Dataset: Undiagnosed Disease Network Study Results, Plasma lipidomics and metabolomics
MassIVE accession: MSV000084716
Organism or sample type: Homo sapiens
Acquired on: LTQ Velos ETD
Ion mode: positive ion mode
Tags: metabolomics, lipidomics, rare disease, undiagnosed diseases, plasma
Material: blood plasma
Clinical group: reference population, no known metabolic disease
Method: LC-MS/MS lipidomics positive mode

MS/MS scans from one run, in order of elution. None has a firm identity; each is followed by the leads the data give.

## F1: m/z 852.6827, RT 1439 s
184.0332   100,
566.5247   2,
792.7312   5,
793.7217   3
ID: Best ion formula, uncertain: C50H95NO7P+. Much of the strong signal is not assigned to this ion.

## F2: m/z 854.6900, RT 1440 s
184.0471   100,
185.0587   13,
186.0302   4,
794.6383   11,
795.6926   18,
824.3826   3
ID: Best ion formula, uncertain: C50H95NO7P+. What was isolated is the M+2 isotope of that ion.

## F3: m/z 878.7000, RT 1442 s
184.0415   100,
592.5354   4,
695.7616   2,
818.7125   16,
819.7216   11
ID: Best ion formula, uncertain: C52H97NO7P+. A better scan would help confirm this. Much of the strong signal is not assigned to this ion.
